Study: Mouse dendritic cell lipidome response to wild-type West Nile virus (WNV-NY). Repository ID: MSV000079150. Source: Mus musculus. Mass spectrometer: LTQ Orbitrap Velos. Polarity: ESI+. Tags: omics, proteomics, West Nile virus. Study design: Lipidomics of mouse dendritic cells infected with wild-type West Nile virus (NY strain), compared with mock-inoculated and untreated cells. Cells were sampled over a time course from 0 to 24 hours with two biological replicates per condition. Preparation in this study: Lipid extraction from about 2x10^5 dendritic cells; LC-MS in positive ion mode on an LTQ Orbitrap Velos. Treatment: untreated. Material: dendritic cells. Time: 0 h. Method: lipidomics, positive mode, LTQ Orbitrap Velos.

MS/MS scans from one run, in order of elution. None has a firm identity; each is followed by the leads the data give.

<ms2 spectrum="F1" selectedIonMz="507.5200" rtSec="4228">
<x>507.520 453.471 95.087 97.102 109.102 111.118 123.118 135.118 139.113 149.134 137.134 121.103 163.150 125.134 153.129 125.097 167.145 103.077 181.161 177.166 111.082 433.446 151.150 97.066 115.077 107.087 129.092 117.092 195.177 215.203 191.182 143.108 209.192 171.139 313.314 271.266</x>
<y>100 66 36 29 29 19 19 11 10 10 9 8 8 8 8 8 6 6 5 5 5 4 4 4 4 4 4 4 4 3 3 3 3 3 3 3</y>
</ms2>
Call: Best ion formula, uncertain: C34H67O2+.
Peak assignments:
  95.087: C7H11+
  97.066: C6H9O+
  97.102: C7H13+
  103.077: C5H11O2+
  107.087: C8H11+
  109.102: C8H13+
  111.082: C7H11O+
  111.118: C8H15+
  115.077: C6H11O2+
  117.092: C6H13O2+
  121.103: C9H13+
  123.118: C9H15+
  125.097: C8H13O+
  125.134: C9H17+
  129.092: C7H13O2+
  135.118: C10H15+
  137.134: C10H17+
  139.113: C9H15O+
  143.108: C8H15O2+
  149.134: C11H17+
  151.150: C11H19+
  153.129: C10H17O+
  163.150: C12H19+
  167.145: C11H19O+
  171.139: C10H19O2+
  177.166: C13H21+
  181.161: C12H21O+
  191.182: C14H23+
  195.177: C13H23O+
  209.192: C14H25O+
  215.203: C13H27O2+
  271.266: C17H35O2+
  313.314: C20H41O2+ (C14H26 lost)
  433.446: C30H57O+ (C4H10O lost)
  453.471: C30H61O2+ (C4H6 lost)
  507.520: C34H67O2+ precursor

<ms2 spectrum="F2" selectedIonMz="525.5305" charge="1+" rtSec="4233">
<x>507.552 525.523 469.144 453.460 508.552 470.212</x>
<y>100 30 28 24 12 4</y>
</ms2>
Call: Best ion formula, uncertain: C34H69O3+. A better scan would help confirm this. Much of the strong signal is not assigned to this ion.

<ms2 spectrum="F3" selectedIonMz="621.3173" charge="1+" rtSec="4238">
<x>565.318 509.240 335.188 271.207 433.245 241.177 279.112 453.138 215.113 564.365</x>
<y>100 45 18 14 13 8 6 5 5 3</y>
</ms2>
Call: Ion formula C33H51O7P2+; adduct and structure open. A better scan would help confirm this.

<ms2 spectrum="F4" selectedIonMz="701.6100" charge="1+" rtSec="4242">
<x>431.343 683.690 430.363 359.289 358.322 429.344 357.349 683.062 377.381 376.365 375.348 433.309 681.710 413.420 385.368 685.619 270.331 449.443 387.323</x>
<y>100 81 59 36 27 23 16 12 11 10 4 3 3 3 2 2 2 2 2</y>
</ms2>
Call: Best ion formula, uncertain: C43H82NaO5+. Another ion of the same compound would help confirm this. Much of the strong signal is not assigned to this ion.

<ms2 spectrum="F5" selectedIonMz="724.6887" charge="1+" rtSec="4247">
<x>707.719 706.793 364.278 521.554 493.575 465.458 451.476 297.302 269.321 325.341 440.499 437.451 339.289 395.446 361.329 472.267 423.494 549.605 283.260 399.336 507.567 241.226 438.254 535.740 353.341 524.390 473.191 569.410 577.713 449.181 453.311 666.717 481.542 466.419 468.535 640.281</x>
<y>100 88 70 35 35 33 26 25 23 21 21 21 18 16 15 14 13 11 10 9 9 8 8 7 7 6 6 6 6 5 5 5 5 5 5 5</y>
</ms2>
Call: Best ion formula, uncertain: C45H90NO5+.

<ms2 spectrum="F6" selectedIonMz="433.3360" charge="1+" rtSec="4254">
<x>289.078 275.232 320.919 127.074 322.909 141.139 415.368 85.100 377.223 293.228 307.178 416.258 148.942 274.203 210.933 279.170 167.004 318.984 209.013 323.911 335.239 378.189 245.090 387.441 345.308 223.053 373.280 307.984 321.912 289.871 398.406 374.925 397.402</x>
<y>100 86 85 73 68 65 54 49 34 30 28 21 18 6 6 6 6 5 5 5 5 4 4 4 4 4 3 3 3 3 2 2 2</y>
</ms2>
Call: Fragments with one fitting formula: 141.139 C8H17N2+, 85.100 C6H13+.

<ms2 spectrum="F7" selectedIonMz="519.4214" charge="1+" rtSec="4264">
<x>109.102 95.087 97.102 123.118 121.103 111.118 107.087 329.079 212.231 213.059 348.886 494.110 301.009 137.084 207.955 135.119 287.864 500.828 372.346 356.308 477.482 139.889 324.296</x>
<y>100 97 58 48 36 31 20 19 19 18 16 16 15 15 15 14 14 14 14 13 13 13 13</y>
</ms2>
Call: Formula candidates: C36H55O2+ (score 0.25, explains 61%). Fragments with one fitting formula: 135.119 C10H15+, 111.118 C8H15+, 97.102 C7H13+.

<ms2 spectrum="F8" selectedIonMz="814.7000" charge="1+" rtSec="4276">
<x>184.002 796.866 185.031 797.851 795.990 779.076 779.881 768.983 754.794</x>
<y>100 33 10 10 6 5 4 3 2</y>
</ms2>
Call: A weak lead: SM 42:2;O2, C47H93N2O6P, [M+H]+. The selected precursor is its M+1 isotope peak.

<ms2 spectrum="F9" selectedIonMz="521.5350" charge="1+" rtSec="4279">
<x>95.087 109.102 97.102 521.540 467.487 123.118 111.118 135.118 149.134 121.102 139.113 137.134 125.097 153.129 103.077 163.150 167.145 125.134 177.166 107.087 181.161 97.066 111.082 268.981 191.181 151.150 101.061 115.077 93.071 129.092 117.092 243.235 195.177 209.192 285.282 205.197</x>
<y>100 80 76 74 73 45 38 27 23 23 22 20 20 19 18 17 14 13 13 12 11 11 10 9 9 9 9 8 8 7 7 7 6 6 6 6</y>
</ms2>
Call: Formula candidates: C35H69O2+ (score 0.54, explains 100%). Assuming C35H69O2+: fragments: 467.487 C31H63O2+, 285.282 C18H37O2+, 243.235 C15H31O2+, 209.192 C14H25O+, 205.197 C15H25+, 195.177 C13H23O+, 191.181 C14H23+, 181.161 C12H21O+, 177.166 C13H21+, 167.145 C11H19O+, 163.150 C12H19+, 153.129 C10H17O+, 151.150 C11H19+, 149.134 C11H17+, 139.113 C9H15O+, 137.134 C10H17+, 135.118 C10H15+, 129.092 C7H13O2+, 125.134 C9H17+, 125.097 C8H13O+, 123.118 C9H15+, 121.102 C9H13+, 117.092 C6H13O2+, 115.077 C6H11O2+, 111.118 C8H15+, 111.082 C7H11O+, 109.102 C8H13+, 107.087 C8H11+, 103.077 C5H11O2+, 101.061 C5H9O2+, 97.102 C7H13+, 97.066 C6H9O+, 95.087 C7H11+, 93.071 C7H9+.

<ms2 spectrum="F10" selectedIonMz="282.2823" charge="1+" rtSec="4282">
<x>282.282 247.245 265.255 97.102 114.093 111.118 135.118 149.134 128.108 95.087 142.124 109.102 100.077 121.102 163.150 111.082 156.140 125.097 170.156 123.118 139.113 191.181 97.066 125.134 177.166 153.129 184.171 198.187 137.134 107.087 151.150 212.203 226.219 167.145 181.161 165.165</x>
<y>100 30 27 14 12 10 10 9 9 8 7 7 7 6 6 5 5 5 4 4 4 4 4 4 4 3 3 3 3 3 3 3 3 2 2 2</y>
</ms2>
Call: A weak lead: FA 18:1 amide, C18H35NO, [M+H]+.
Peak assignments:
  95.087: C7H11+ (C11H25NO lost)
  97.066: C6H9O+ (C12H27N lost)
  97.102: C7H13+ (C11H23NO lost)
  100.077: C5H10NO+ (C13H26 lost)
  107.087: C8H11+ (C10H25NO lost)
  109.102: C8H13+ (C10H23NO lost)
  111.082: C7H11O+ (C11H25N lost)
  111.118: C8H15+ (C10H21NO lost)
  114.093: C6H12NO+ (C12H24 lost)
  121.102: C9H13+ (C9H23NO lost)
  123.118: C9H15+ (C9H21NO lost)
  125.097: C8H13O+ (C10H23N lost)
  125.134: C9H17+ (C9H19NO lost)
  128.108: C7H14NO+ (C11H22 lost)
  135.118: C10H15+ (C8H21NO lost)
  137.134: C10H17+ (C8H19NO lost)
  139.113: C9H15O+ (C9H21N lost)
  142.124: C8H16NO+ (C10H20 lost)
  149.134: C11H17+ (C7H19NO lost)
  151.150: C11H19+ (C7H17NO lost)
  153.129: C10H17O+ (C8H19N lost)
  156.140: C9H18NO+ (C9H18 lost)
  165.165: C12H21+ (C6H15NO lost)
  167.145: C11H19O+ (C7H17N lost)
  170.156: C10H20NO+ (C8H16 lost)
  181.161: C12H21O+ (C6H15N lost)
  184.171: C11H22NO+ (C7H14 lost)
  198.187: C12H24NO+ (C6H12 lost)
  212.203: C13H26NO+ (C5H10 lost)
  226.219: C14H28NO+ (C4H8 lost)
  247.245: C18H31+ (H2O + NH3 lost)
  265.255: C18H33O+ (NH3 lost)
  282.282: C18H36NO+ precursor

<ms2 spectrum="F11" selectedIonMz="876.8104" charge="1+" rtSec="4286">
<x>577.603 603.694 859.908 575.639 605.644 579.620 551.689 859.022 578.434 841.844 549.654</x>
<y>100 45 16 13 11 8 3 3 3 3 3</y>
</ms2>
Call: Likely formula C55H102O6 ([M+NH4]+, ion C55H106NO6+). Class: Glycerolipids. A better scan would help confirm this.
Peak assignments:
  577.603: C39H77O2+
  579.620: C39H79O2+

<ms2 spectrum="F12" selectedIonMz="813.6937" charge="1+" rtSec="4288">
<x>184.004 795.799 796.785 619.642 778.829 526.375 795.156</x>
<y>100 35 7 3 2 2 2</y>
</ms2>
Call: Best ion formula, uncertain: C47H94N2O6P+.

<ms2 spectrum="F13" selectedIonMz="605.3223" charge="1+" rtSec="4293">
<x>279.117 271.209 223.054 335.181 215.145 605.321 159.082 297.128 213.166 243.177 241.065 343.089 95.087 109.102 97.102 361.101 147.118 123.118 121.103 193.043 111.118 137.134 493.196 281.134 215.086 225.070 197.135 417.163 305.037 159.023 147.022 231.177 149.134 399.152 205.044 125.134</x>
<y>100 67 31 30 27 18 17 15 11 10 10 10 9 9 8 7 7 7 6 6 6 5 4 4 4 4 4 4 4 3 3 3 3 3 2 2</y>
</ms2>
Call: Likely Bis (2,4-di-tert-butylphenyl) pentaerythritol diphosphite, CC(C)(C)c1ccc(OP2OCC3(CO2)COP(Oc2ccc(C(C)(C)C)cc2C(C)(C)C)OC3)c(C(C)(C)C)c1 or a close isomer (C33H50O6P2, [M+H]+). Class: Benzene and substituted derivatives.
Peak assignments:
  95.087: C7H11+
  97.102: C7H13+
  109.102: C8H13+
  111.118: C8H15+
  121.103: C9H13+
  123.118: C9H15+
  137.134: C10H17+
  147.118: C11H15+
  159.082: C11H11O+
  213.166: C16H21+
  215.145: C15H19O+
  243.177: C17H23O+
  271.209: C19H27O+
  343.089: C15H21O5P2+
  361.101: C15H23O6P2+
  493.196: C25H35O6P2+ (C8H16 lost)
  605.321: C33H51O6P2+ precursor
Chance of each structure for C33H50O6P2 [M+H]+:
  Bis (2,4-di-tert-butylphenyl) pentaerythritol diphosphite, CC(C)(C)c1ccc(OP2OCC3(CO2)COP(Oc2ccc(C(C)(C)C)cc2C(C)(C)C)OC3)c(C(C)(C)C)c1 (38%)
  other (62%)

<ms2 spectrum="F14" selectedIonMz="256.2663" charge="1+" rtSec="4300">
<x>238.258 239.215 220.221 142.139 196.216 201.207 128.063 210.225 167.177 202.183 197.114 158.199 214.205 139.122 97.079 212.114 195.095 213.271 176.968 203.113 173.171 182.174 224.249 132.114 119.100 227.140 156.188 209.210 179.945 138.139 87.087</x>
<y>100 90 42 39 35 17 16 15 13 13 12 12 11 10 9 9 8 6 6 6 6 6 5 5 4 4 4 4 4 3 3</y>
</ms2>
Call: Neutral losses: C2H6O to 210.225.

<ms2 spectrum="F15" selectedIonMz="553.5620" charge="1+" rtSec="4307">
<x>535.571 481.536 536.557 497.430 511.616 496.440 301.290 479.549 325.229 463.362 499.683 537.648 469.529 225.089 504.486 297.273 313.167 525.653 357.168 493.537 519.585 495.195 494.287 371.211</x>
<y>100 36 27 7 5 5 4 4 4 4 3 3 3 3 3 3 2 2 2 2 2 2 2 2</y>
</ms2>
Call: Best ion formula, uncertain: C36H73O3+. Another ion of the same compound would help confirm this.

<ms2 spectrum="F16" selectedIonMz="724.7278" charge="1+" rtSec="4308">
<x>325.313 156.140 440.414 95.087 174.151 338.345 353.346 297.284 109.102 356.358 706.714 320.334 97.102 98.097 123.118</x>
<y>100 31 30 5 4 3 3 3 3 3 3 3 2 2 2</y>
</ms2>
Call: Formula candidates: C46H94NO4+ (score 0.79, explains 100%). If right, neutral C46H93NO4, [M+H]+. Assuming C46H94NO4+: peaks explained: 440.414 C27H54NO3+, 325.313 C21H41O2+, 174.151 C9H20NO2+, 156.140 C9H18NO+, 95.087 C7H11+.
